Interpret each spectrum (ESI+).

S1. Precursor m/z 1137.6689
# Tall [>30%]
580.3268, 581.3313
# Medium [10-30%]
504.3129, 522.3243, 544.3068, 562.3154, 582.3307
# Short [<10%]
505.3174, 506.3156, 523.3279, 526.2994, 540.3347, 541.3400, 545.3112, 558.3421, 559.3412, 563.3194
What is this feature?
Best ion formula, uncertain: C58H102N2NaO14S2+. Some main peaks are unassigned, so the spectrum may be mixed. Observed at 287 s.

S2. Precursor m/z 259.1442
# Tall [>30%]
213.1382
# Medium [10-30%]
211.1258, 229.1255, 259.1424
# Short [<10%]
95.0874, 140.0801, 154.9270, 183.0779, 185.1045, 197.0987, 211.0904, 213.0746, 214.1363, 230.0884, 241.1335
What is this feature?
Neutral losses: CH2O2 to 213.1382. Candidate ion formulas, none certain: C15H19N2O2+ (38% of fragment height). If right, neutral C15H18N2O2, [M+H]+. If C15H19N2O2+: peaks explained: 241.1335 C15H17N2O+, 213.1382 C14H17N2+. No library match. Observed at 179 s.

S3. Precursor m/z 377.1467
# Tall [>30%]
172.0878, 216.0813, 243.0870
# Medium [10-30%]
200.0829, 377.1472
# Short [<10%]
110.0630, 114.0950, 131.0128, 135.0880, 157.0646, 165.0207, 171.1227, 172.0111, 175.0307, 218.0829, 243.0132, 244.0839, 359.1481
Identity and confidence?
Tentatively Riboflavin, Cc1cc2nc3c(=O)[nH]c(=O)nc-3n(CC(O)C(O)C(O)CO)c2cc1C (C17H20N4O6, [M+H]+). (p = 0.58). Observed at 167 s.
Peak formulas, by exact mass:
- m/z 157.0646 C11H9O+
- m/z 171.1227 C7H15N4O+
- m/z 216.0813 C16H10N+ (CH11N3O6 lost)
- m/z 377.1472 precursor
Candidates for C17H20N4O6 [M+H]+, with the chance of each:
- Riboflavin, Cc1cc2nc3c(=O)[nH]c(=O)nc-3n(CC(O)C(O)C(O)CO)c2cc1C: 0.58
- Cc1ccc2c(nc3c(=O)[nH]c(=O)nc-3n2CC(O)C(O)C(O)CO)c1C: 0.08
- not listed: 0.34

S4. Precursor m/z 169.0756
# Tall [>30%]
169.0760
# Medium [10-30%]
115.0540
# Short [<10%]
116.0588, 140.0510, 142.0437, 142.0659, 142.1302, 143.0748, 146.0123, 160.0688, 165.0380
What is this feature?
C11H9N2+; most likely C11H8N2 as [M+H]+. No structure assigned. This scan alone may not settle the call. (p = 0.92). Observed at 146 s.
Peak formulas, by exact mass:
- m/z 115.0540 C9H7+ (C2H2N2 lost)
- m/z 142.0659 C10H8N+ (HCN lost)
- m/z 169.0760 precursor
Candidates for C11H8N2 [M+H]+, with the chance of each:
- Norharman, c1ccc2c(c1)[nH]c1cnccc12: 0.16
- 5-Carboline, c1ccc2c(c1)[nH]c1ccncc12: 0.06
- Carboline, c1ccc2c(c1)[nH]c1ncccc12: 0.03
- not listed: 0.75

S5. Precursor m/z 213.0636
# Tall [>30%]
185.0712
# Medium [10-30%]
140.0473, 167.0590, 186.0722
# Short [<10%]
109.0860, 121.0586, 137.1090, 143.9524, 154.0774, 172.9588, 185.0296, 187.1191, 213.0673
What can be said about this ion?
C12H9N2O2+; most likely C12H8N2O2 as [M+H]+. No structure assigned. This scan alone may not settle the call. (p = 0.80). Observed at 156 s.
Peak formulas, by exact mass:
- m/z 140.0473 C10H6N+ (C2H3NO2 lost)
- m/z 167.0590 C11H7N2+ (CH2O2 lost)
- m/z 185.0712 C11H9N2O+ (CO lost)
- m/z 213.0673 precursor
Candidates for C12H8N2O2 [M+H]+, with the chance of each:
- 9H-beta-carboline-3-carboxylic acid, O=C(O)c1cc2c3ccccc3nc-2c[nH]1: 0.11
- 9H-pyrido[3,4-b]indole-3-carboxylic acid, O=C(O)c1cc2c(cn1)[nH]c1ccccc12: 0.04
- not listed: 0.85

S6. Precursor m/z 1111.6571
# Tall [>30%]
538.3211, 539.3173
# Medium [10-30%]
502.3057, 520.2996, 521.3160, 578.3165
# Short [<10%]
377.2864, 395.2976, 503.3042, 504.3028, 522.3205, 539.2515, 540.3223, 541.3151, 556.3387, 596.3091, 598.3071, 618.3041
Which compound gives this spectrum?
Best ion formula, uncertain: C58H99N2O14S2+. This scan alone may not settle the call. Some main peaks are unassigned, so the spectrum may be mixed. Observed at 275 s.

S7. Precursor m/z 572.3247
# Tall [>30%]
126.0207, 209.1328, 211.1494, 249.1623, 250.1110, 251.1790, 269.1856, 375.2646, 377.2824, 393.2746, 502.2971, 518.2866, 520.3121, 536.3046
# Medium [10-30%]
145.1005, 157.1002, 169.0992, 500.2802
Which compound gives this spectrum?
Best ion formula, uncertain: C29H50NO8S+. (p = 0.67). Observed at 251 s.
Peak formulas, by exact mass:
- m/z 126.0207 C2H8NO3S+
- m/z 145.1005 C11H13+
- m/z 157.1002 C12H13+
- m/z 169.0992 C13H13+
- m/z 209.1328 C16H17+
- m/z 249.1623 C19H21+
- m/z 250.1110 C10H20NO4S+
- m/z 251.1790 C19H23+
- m/z 375.2646 C27H35O+ (C2H15NO7S lost)
- m/z 393.2746 C27H37O2+ (C2H13NO6S lost)
- m/z 500.2802 C29H42NO4S+ (H8O4 lost)
- m/z 518.2866 C29H44NO5S+ (3 H2O lost)
- m/z 536.3046 C29H46NO6S+ (2 H2O lost)

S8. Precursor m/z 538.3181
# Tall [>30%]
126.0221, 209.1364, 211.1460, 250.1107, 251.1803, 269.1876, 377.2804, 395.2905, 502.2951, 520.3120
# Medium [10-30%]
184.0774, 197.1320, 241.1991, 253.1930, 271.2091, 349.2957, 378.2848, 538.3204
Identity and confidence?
Best ion formula, uncertain: C29H48NO6S+. (p = 0.82). Observed at 272 s.
Peak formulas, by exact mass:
- m/z 126.0221 C2H8NO3S+
- m/z 184.0774 C9H14NOS+
- m/z 197.1320 C15H17+
- m/z 211.1460 C16H19+
- m/z 241.1991 C15H29S+
- m/z 250.1107 C10H20NO4S+
- m/z 253.1930 C19H25+
- m/z 269.1876 C19H25O+
- m/z 271.2091 C16H31OS+
- m/z 349.2957 C19H41O5+ (C10H7NOS lost)
- m/z 377.2804 C27H37O+ (C2H11NO5S lost)
- m/z 395.2905 C27H39O2+ (C2H9NO4S lost)
- m/z 502.2951 C29H44NO4S+ (2 H2O lost)
- m/z 520.3120 C29H46NO5S+ (H2O lost)
- m/z 538.3204 precursor

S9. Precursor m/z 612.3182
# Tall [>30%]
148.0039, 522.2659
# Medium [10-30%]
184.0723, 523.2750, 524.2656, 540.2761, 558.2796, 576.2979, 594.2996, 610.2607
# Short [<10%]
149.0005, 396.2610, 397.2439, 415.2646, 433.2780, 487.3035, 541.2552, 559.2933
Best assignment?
Best ion formula, uncertain: C29H51NNaO9S+. This scan alone may not settle the call. (p = 0.67). Observed at 228 s.
Peak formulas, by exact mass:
- m/z 184.0723 C10H11NNaO+
- m/z 523.2750 C28H43O7S+ (CH8NNaO2 lost)
- m/z 594.2996 C29H49NNaO8S+ (H2O lost)

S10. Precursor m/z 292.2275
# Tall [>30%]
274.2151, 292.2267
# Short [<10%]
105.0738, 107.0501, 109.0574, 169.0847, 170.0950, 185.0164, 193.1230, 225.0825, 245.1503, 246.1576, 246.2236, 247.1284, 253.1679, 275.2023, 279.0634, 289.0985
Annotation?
Best ion formula, uncertain: C18H30NO2+. Observed at 246 s.

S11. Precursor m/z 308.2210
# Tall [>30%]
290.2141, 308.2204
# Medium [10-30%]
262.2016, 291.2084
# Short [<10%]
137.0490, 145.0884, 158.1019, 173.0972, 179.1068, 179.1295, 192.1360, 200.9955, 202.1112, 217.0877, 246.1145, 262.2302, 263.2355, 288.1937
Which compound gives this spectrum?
The ion is C18H30NO3+. This scan alone may not settle the call. Observed at 245 s.

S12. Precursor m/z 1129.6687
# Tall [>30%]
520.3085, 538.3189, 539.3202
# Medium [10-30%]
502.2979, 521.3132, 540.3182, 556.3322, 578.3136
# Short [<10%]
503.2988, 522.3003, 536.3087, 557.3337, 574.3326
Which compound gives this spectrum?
Best ion formula, uncertain: C58H101N2O15S2+. This ion alone may not settle the call. Some main peaks are unassigned, so the spectrum may be mixed. Observed at 274 s.

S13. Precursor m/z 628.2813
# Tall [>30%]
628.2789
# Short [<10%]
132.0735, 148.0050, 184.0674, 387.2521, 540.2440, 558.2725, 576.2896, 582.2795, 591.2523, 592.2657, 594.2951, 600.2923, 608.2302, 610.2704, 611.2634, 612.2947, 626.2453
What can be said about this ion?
Neutral losses: H2O to 610.2704, H2S to 594.2951, CH2O2 to 582.2795. Candidate ion formulas, none certain: C35H41F3NO6+ (77% of fragment height). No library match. Observed at 254 s.

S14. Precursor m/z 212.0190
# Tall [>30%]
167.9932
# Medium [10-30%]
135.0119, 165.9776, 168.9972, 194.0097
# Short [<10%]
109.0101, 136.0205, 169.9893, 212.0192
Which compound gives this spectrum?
Likely 2-(1,3-benzothiazol-2-ylsulfanyl)ethanol, OCCSc1nc2ccccc2s1 (C9H9NOS2, [M+H]+). (p = 0.73). Observed at 246 s.
Peak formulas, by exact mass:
- m/z 109.0101 C6H5S+ (C3H5NOS lost)
- m/z 136.0205 C7H6NS+ from *c1nc2ccccc2s1
- m/z 165.9776 C7H4NS2+ (C2H6O lost)
- m/z 167.9932 C7H6NS2+ (C2H4O lost)
- m/z 194.0097 C9H8NS2+ (H2O lost)
- m/z 212.0192 precursor
Candidates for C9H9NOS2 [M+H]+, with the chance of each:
- 2-(1,3-benzothiazol-2-ylsulfanyl)ethanol, OCCSc1nc2ccccc2s1: 0.73
- 1-(1,3-benzothiazol-2-ylsulfanyl)ethanol, CC(O)Sc1nc2ccccc2s1: 0.03
- 2-(2,1-benzothiazol-3-ylsulfanyl)ethanol, OCCSc1snc2ccccc12: 0.03
- not listed: 0.21

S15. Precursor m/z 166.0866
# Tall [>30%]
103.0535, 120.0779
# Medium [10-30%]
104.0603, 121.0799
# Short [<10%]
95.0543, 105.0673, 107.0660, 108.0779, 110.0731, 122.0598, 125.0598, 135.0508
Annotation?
The ion is C9H12NO2+. Observed at 29 s.

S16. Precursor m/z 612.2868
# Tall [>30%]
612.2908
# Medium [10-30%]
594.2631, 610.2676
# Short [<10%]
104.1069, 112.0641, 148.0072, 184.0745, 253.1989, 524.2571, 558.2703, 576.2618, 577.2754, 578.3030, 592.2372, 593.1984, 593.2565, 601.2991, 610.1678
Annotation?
Neutral losses: H2S to 578.3030, 2 H2O to 576.2618. Small ions: 104.1069 C5H14NO+. Formula: undetermined. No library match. Observed at 279 s.

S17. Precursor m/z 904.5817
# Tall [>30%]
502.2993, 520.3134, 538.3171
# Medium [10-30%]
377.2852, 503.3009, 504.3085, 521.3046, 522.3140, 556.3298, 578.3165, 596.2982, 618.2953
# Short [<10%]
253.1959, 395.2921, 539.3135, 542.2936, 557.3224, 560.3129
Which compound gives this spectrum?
Best ion formula, uncertain: C52H83NNaO10+. This ion alone may not settle the call. (p = 0.71). Observed at 268 s.
Peak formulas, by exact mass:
- m/z 253.1959 C19H25+
- m/z 522.3140 C30H45NNaO5+
- m/z 556.3298 C32H46NO7+
- m/z 560.3129 C29H47NNaO8+
- m/z 618.2953 C34H45NNaO8+

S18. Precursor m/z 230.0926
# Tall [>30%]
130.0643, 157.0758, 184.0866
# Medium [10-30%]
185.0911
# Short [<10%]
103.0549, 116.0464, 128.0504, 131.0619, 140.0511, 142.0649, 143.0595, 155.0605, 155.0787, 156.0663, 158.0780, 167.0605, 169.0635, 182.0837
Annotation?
Neutral losses: CH2O2 to 184.0866. Candidate ion formulas, none certain: C12H12N3O2+ (74% of fragment height); C11H17ClNO2+ (59% of fragment height). If right, neutral C12H11N3O2, [M+H]+. If C12H12N3O2+: fragments: 184.0866 C11H10N3+, 167.0605 C11H7N2+, 157.0758 C10H9N2+, 155.0605 C10H7N2+, 143.0595 C9H7N2+, 142.0649 C10H8N+, 130.0643 C9H8N+, 128.0504 C9H6N+, 116.0464 C3H6N3O2+, 103.0549 C8H7+. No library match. Observed at 146 s.

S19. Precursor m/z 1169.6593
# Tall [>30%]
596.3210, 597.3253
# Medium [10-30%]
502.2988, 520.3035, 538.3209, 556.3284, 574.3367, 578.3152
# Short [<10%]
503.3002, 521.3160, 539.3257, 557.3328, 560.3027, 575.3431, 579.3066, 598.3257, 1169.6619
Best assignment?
Best ion formula, uncertain: C58H102N2NaO16S2+. This ion alone may not settle the call. Some main peaks are unassigned, so the spectrum may be mixed. Observed at 266 s.

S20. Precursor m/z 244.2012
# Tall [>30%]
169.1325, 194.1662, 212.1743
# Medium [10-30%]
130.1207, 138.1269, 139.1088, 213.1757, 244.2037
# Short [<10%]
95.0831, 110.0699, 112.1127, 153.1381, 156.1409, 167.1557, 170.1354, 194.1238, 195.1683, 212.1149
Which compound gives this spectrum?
Neutral losses: CH4O to 212.1743. Small ions: 112.1127 C7H14N+. Candidate ion formulas, none certain: C12H26N3O2+ (63% of fragment height). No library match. Observed at 202 s.

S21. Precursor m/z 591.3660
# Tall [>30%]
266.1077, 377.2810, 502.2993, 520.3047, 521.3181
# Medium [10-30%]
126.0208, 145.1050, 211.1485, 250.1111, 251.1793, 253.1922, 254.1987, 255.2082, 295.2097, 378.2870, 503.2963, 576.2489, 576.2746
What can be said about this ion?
Tentatively CC(CCC(O)C(C)C(=O)NCCS(=O)(=O)O)C1CCC2C3C(O)CC4CC(O)CCC4(C)C3CC(O)C12C or a related isomer (C29H51NO8S, [M+NH4]+). (p = 0.64). Observed at 276 s.
Peak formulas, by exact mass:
- m/z 126.0208 C2H8NO3S+
- m/z 145.1050 C8H17S+
- m/z 211.1485 C16H19+
- m/z 250.1111 C10H20NO4S+
- m/z 502.2993 C29H44NO4S+ (H11NO4 lost)
- m/z 503.2963 C28H43N2O4S+ (CH12O4 lost)
- m/z 520.3047 C29H46NO5S+ (H9NO3 lost)
- m/z 521.3181 C26H49O8S+ (C3H6N2 lost)

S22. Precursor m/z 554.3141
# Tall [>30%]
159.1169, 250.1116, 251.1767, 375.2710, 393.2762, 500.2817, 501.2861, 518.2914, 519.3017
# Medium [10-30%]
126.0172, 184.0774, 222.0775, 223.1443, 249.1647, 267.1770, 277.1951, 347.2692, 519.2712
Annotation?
Best ion formula, uncertain: C29H48NO7S+. (p = 0.87). Observed at 255 s.
Peak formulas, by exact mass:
- m/z 126.0172 C5H4NO3+
- m/z 159.1169 C12H15+
- m/z 184.0774 C9H14NOS+
- m/z 250.1116 C10H20NO4S+
- m/z 251.1767 C19H23+
- m/z 347.2692 C26H35+
- m/z 393.2762 C27H37O2+ (C2H11NO5S lost)
- m/z 500.2817 C29H42NO4S+ (3 H2O lost)
- m/z 518.2914 C29H44NO5S+ (2 H2O lost)
- m/z 519.2712 C29H43O6S+ (H2O + NH3 lost)

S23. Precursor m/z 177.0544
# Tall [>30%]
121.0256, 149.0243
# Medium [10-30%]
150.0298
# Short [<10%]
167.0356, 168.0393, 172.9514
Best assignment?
Tentatively Monoethyl phthalate, CCOC(=O)c1ccccc1C(=O)O (C10H10O4, [M+H-H2O]+). This scan alone may not settle the call. (p = 0.56). Observed at 270 s.
Peak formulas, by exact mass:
- m/z 149.0243 C8H5O3+ (C2H4 lost)
Candidates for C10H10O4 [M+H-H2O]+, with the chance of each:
- Monoethyl phthalate, CCOC(=O)c1ccccc1C(=O)O: 0.56
- not listed: 0.44

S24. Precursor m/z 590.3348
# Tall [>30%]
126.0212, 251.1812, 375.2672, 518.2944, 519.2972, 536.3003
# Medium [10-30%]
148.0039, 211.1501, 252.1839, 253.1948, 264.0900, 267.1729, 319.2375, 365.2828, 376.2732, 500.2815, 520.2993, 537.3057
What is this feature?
C29H52NO9S+; most likely C29H51NO9S as [M+H]+. No structure assigned. This scan alone may not settle the call. (p = 0.83). Observed at 254 s.
Peak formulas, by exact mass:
- m/z 126.0212 C2H8NO3S+
- m/z 211.1501 C13H23S+
- m/z 253.1948 C19H25+
- m/z 264.0900 C10H18NO5S+
- m/z 267.1729 C19H23O+
- m/z 518.2944 C29H44NO5S+ (H8O4 lost)
- m/z 536.3003 C29H46NO6S+ (3 H2O lost)

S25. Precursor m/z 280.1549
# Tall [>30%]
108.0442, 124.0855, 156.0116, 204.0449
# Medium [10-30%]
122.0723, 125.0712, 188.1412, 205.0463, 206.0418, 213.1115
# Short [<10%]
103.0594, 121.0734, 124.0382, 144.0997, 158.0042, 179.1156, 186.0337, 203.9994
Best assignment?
Best ion formula, uncertain: C15H22NO4+. This scan alone may not settle the call. Some main peaks are unassigned, so the spectrum may be mixed. Observed at 165 s.

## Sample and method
Source given for the study: animalia
Acquired on: maXis
Preparation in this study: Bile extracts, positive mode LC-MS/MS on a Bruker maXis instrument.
Method: positive mode LC-MS/MS, maXis
Material: bile
Data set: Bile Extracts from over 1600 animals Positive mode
